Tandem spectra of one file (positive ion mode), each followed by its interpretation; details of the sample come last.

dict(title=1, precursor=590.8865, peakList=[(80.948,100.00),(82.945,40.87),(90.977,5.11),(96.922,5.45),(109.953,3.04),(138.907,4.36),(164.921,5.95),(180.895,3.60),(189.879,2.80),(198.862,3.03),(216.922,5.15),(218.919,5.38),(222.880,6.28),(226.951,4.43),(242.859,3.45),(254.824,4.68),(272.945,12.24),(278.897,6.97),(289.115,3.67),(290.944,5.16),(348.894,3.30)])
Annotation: Reads as inorganic or metal-containing ion. It comes off at 0.6 min.

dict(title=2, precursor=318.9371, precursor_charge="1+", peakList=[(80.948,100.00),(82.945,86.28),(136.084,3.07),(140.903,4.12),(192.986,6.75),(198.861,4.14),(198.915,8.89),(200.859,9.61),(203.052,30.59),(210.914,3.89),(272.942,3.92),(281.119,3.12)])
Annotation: Reads as inorganic or metal-containing ion. It comes off at 0.6 min.

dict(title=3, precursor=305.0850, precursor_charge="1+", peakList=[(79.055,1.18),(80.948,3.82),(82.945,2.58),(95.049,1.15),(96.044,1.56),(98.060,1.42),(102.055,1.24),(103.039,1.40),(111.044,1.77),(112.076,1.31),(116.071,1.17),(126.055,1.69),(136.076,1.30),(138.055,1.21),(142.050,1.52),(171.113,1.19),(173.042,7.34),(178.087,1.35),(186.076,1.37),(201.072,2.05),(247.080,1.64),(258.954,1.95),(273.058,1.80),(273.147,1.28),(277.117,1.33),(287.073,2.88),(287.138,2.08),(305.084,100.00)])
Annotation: Best ion formula, uncertain: C10H18NaO9+. Another ion of the same compound would help confirm this. It comes off at 0.7 min.

dict(title=4, precursor=342.1761, precursor_charge="1+", peakList=[(81.034,15.95,"C5H5O+"),(83.049,52.64,"C5H7O+"),(85.029,66.69,"C4H5O2+"),(87.044,39.88,"C4H7O2+"),(96.920,16.10),(97.029,35.89,"C5H5O2+"),(99.044,40.17,"C5H7O2+"),(111.044,40.31,"C6H7O2+"),(111.873,12.39),(127.039,48.39,"C6H7O3+"),(129.055,100.00,"C6H9O3+"),(145.050,37.13,"C6H9O4+ (loss of C7H19NO5)"),(164.921,21.98),(297.109,14.98),(306.119,15.02)])
Annotation: C13H28NO9+; most likely C13H24O9 as [M+NH4]+. No structure assigned. It comes off at 0.7 min.

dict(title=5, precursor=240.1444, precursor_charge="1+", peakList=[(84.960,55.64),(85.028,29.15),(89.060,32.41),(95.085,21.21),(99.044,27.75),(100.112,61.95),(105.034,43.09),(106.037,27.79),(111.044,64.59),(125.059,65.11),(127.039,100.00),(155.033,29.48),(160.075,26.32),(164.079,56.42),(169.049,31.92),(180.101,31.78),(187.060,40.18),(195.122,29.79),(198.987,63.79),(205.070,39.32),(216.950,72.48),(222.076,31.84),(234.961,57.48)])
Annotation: Best ion formula, uncertain: C9H22NO6+. The call may need more than this one scan. It comes off at 0.7 min.

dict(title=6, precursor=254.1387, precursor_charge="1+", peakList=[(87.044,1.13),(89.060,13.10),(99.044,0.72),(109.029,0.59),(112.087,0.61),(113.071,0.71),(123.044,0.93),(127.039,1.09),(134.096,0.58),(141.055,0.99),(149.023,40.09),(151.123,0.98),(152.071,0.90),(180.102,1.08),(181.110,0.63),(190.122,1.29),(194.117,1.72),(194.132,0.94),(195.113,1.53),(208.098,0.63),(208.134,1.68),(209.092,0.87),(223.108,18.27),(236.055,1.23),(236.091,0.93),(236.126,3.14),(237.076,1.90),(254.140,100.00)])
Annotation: Best ion formula, uncertain: C13H20NO4+. Another ion of the same compound would help confirm this. It comes off at 1.0 min.

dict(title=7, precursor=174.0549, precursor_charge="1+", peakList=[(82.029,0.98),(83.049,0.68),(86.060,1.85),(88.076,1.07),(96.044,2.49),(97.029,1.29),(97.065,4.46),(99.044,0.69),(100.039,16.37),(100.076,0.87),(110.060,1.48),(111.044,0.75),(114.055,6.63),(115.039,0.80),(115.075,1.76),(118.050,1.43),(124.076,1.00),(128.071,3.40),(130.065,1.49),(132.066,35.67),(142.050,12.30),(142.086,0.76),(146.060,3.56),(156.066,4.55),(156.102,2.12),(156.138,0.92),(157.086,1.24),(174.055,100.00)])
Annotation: Composition C10H8NO2+; not identified further. It comes off at 1.0 min.

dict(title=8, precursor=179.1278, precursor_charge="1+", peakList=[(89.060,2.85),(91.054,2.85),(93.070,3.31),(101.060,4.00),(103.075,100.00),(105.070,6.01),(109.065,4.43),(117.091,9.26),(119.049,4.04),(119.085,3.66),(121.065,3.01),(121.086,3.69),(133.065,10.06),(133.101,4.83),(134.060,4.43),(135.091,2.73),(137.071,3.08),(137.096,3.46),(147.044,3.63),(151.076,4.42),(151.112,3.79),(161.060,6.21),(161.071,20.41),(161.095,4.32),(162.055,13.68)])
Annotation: Fragments with one fitting formula: 117.091 C6H13O2+, 103.075 C5H11O2+. Tentative formulas, best first: C8H19O4+ (42% of fragment height). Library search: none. It comes off at 2.7 min.

dict(title=9, precursor=335.1812, precursor_charge="1+", peakList=[(81.034,1.04),(84.044,2.37),(96.044,3.12),(98.060,4.42,"C5H8NO+"),(109.028,1.44),(126.055,12.87,"C6H8NO2+"),(127.039,1.49),(130.050,1.48),(138.055,100.00,"C7H8NO2+ (loss of C7H19NO5)"),(144.066,16.83,"C6H10NO3+ (loss of C8H17NO4)"),(168.066,28.27,"C8H10NO3+ (loss of C6H17NO4)"),(186.076,31.64,"C8H12NO4+ (loss of C6H15NO3)"),(285.124,1.56),(290.124,21.26,"C12H20NO7+ (loss of C2H7N)"),(317.114,2.84),(317.150,7.01),(318.143,1.10)])
Annotation: Best ion formula, uncertain: C14H27N2O7+. It comes off at 2.7 min.

dict(title=10, precursor=372.1653, precursor_charge="1+", peakList=[(154.086,15.26,"C8H12NO2+"),(186.112,35.06,"C9H16NO3+ (loss of C8H10O5)"),(217.087,15.83),(227.107,20.34,"C15H15O2+ (loss of C2H11NO6)"),(229.087,20.12,"C14H13O3+ (loss of C3H13NO5)"),(231.101,14.77,"C14H15O3+ (loss of C3H11NO5)"),(245.081,22.75,"C14H13O4+ (loss of C3H13NO4)"),(245.118,17.31,"C15H17O3+ (loss of C2H9NO5)"),(255.102,25.59,"C16H15O3+ (loss of CH11NO5)"),(263.093,15.69),(273.077,17.93),(273.113,46.39,"C16H17O4+ (loss of CH9NO4)"),(277.108,24.38,"C15H17O5+ (loss of C2H9NO3)"),(291.087,42.68,"C15H15O6+ (loss of C2H11NO2)"),(291.124,37.96,"C16H19O5+ (loss of CH7NO3)"),(301.108,44.56,"C17H17O5+ (loss of H9NO3)"),(309.098,42.99),(309.139,24.67),(319.082,31.05),(319.119,74.32,"C17H19O6+ (loss of 2 H2O + NH3)"),(327.154,16.82),(336.108,19.92),(336.146,17.69),(337.093,85.11),(337.130,100.00),(354.116,34.01),(355.099,56.25),(355.146,37.52)])
Annotation: Composition C17H26NO8+; not identified further. It comes off at 2.9 min.

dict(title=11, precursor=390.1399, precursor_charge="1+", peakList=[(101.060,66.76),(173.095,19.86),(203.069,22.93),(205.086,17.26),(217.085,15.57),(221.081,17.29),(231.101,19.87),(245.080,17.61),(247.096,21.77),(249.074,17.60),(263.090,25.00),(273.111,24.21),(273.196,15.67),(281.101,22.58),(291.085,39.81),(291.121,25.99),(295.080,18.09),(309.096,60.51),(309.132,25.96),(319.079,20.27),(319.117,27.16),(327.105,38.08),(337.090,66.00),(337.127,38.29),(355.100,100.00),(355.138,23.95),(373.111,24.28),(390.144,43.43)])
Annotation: Fragments with one fitting formula: 101.060 C5H9O2+. No formula scored well. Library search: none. It comes off at 2.9 min.

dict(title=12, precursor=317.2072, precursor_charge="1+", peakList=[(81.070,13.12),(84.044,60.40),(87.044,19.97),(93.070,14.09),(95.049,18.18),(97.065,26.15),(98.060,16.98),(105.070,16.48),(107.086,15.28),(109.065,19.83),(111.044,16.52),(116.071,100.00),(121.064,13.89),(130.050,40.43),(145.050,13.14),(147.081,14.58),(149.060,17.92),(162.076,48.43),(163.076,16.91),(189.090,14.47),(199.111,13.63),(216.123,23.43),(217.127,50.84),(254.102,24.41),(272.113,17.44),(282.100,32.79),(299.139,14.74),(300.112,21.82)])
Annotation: Fragments with one fitting formula: 162.076 C6H12NO4+, 145.050 C6H9O4+, 130.050 C5H8NO3+, 121.064 C8H9O+, 116.071 C5H10NO2+, 111.044 C6H7O2+, 109.065 C7H9O+, 107.086 C8H11+, 105.070 C8H9+, 98.060 C5H8NO+, 97.065 C6H9O+, 95.049 C6H7O+, 93.070 C7H9+, 87.044 C4H7O2+, 84.044 C4H6NO+, 81.070 C6H9+. Possible markers: 84.044 (glutamate or glutamine fragment). No formula scored well. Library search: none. It comes off at 2.9 min.

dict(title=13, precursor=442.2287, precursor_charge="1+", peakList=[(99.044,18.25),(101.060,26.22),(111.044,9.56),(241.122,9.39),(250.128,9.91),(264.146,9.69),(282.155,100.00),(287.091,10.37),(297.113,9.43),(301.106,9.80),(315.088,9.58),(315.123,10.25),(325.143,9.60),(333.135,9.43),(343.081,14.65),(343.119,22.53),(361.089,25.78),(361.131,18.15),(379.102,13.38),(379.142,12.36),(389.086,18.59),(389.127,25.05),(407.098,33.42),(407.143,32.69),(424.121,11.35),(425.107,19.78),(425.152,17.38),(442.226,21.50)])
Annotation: Fragments with one fitting formula: 111.044 C6H7O2+, 101.060 C5H9O2+, 99.044 C5H7O2+. No formula scored well. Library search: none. It comes off at 2.9 min.

dict(title=14, precursor=226.0710, peakList=[(81.070,1.11),(89.060,1.13),(91.054,0.78),(103.075,2.73),(108.081,4.85,"C7H10N+ (loss of C3H2O5)"),(109.065,7.05,"C7H9O+ (loss of C3H3NO4)"),(120.044,3.52,"C7H6NO+ (loss of C3H6O4)"),(126.055,0.75),(126.091,15.86,"C7H12NO+ (loss of C3O4)"),(127.075,3.28,"C7H11O2+ (loss of C3HNO3)"),(133.086,0.80),(134.060,0.99),(138.091,0.84),(148.039,1.82),(148.076,1.55),(152.070,3.86,"C8H10NO2+ (loss of C2H2O3)"),(166.086,2.13),(166.123,1.50),(168.065,0.84),(176.034,12.65,"C9H6NO3+ (loss of CH6O2)"),(180.102,0.74),(194.045,71.48,"C9H8NO4+ (loss of CH4O)"),(208.060,3.27,"C10H10NO4+ (loss of H2O)"),(208.097,3.64),(208.131,1.32),(209.139,2.14),(226.071,100.00,"C10H12NO5+ (precursor)")])
Annotation: C10H12NO5+; most likely C10H11NO5 as [M+H]+. No structure assigned. A better scan would help confirm this. It comes off at 3.0 min.

dict(title=15, precursor=298.1286, precursor_charge="1+", peakList=[(80.050,3.95,"C5H6N+"),(87.044,5.12,"C4H7O2+"),(89.060,3.91,"C4H9O2+"),(99.044,7.35,"C5H7O2+ (loss of C9H13NO4)"),(127.039,5.63,"C6H7O3+ (loss of C8H13NO3)"),(147.081,4.95,"C10H11O+ (loss of C4H9NO5)"),(165.091,10.13,"C10H13O2+ (loss of C4H7NO4)"),(175.075,11.36,"C11H11O2+ (loss of C3H9NO4)"),(192.102,11.10,"C11H14NO2+ (loss of C3H6O4)"),(206.082,4.81,"C11H12NO3+ (loss of C3H8O3)"),(207.101,9.77,"C12H15O3+ (loss of C2H5NO3)"),(208.133,13.62,"C12H18NO2+ (loss of C2H2O4)"),(220.097,5.91,"C12H14NO3+ (loss of C2H6O3)"),(224.092,4.59,"C11H14NO4+ (loss of C3H6O2)"),(224.128,35.33,"C12H18NO3+ (loss of C2H2O3)"),(234.112,6.81,"C13H16NO3+ (loss of CH2O2 + H2O)"),(238.107,16.60),(252.123,28.86,"C13H18NO4+ (loss of CH2O2)"),(252.160,14.90),(262.072,4.08),(262.109,5.42),(263.092,4.12,"C14H15O5+ (loss of H2O + NH3)"),(266.103,4.00,"C13H16NO5+ (loss of CH4O)"),(280.083,8.00),(280.118,13.33,"C14H18NO5+ (loss of H2O)"),(281.102,7.60,"C14H17O6+ (loss of NH3)"),(281.148,5.76),(298.129,100.00,"C14H20NO6+ (precursor)")])
Annotation: C14H20NO6+; most likely C14H19NO6 as [M+H]+. No structure assigned. It comes off at 3.1 min.

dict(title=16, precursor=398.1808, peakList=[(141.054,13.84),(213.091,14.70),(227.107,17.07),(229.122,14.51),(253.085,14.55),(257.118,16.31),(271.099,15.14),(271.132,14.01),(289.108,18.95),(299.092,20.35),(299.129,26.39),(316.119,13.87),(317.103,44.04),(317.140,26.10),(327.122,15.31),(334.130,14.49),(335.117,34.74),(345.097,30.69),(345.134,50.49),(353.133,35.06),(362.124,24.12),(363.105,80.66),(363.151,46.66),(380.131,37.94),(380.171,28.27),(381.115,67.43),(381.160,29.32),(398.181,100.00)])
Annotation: Mass differences fit H2O to 380.171. Fragments with one fitting formula: 141.054 C7H9O3+. No formula scored well. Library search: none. It comes off at 3.2 min.

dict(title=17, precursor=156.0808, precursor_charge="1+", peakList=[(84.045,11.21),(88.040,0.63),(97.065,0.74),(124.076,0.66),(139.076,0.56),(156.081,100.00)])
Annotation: No formula scored well. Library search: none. It comes off at 3.4 min.

dict(title=18, precursor=248.1281, precursor_charge="1+", peakList=[(88.076,5.76,"C4H10NO+ (loss of C10H8O2)"),(95.049,1.71,"C6H7O+ (loss of C8H11NO2)"),(106.086,11.93,"C4H12NO2+ (loss of C10H6O)"),(109.065,1.39,"C7H9O+ (loss of C7H9NO2)"),(125.060,4.11,"C7H9O2+ (loss of C7H9NO)"),(139.075,2.83,"C8H11O2+ (loss of C6H7NO)"),(143.070,2.38,"C7H11O3+ (loss of C7H7N)"),(153.055,1.64,"C8H9O3+ (loss of C6H9N)"),(153.091,3.78,"C9H13O2+ (loss of C5H5NO)"),(155.071,2.67,"C8H11O3+ (loss of C6H7N)"),(167.107,1.70,"C10H15O2+ (loss of C4H3NO)"),(171.065,4.99),(181.050,1.89),(185.081,1.83),(187.133,2.50),(188.107,2.12,"C12H14NO+ (loss of C2H4O2)"),(195.102,2.34,"C11H15O3+ (loss of C3H3N)"),(198.077,1.80),(202.122,2.45,"C13H16NO+ (loss of CH2O2)"),(213.076,3.01),(213.113,4.82),(216.139,1.41),(230.082,1.48),(230.118,5.30,"C14H16NO2+ (loss of H2O)"),(230.154,1.42),(231.086,2.38),(231.123,2.13),(248.128,100.00,"C14H18NO3+ (precursor)")])
Annotation: Best ion formula, uncertain: C14H18NO3+. It comes off at 3.5 min.

dict(title=19, precursor=398.1443, peakList=[(227.107,20.24,"C15H15O2+ (loss of C3H9NO7)"),(229.122,20.03,"C15H17O2+ (loss of C3H7NO7)"),(239.107,20.06,"C16H15O2+ (loss of C2H9NO7)"),(253.122,19.87,"C17H17O2+ (loss of CH7NO7)"),(257.118,21.94,"C16H17O3+ (loss of C2H7NO6)"),(271.099,26.00),(271.132,19.93,"C17H19O3+ (loss of CH5NO6)"),(273.112,21.77,"C16H17O4+ (loss of C2H7NO5)"),(285.112,22.12,"C17H17O4+ (loss of CH7NO5)"),(289.107,21.96,"C16H17O5+ (loss of C2H7NO4)"),(299.092,21.64,"C17H15O5+ (loss of CH9NO4)"),(299.128,35.79),(303.124,19.75),(317.103,42.50,"C17H17O6+ (loss of CH7NO3)"),(317.135,47.12),(327.123,30.69),(335.113,45.90,"C17H19O7+ (loss of CH5NO2)"),(335.153,29.64),(345.097,36.82,"C18H17O7+ (loss of 2 H2O + NH3)"),(345.133,68.99),(362.124,28.08,"C18H20NO7+ (loss of 2 H2O)"),(363.108,78.12,"C18H19O8+ (loss of H2O + NH3)"),(363.145,100.00),(380.130,35.79),(380.172,21.59),(381.111,70.07),(381.163,66.99),(398.145,22.31,"C18H24NO9+ (precursor)")])
Annotation: Composition C18H24NO9+; not identified further. It comes off at 3.8 min.

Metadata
Source given for the study: environmental samples
Acquired on: Q Exactive
Study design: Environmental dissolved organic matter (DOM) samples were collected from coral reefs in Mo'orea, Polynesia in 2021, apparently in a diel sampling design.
Setting: coral reef
Material: reef water dissolved organic matter
Data set: Moorea2021 Diel PearlJam Recharge
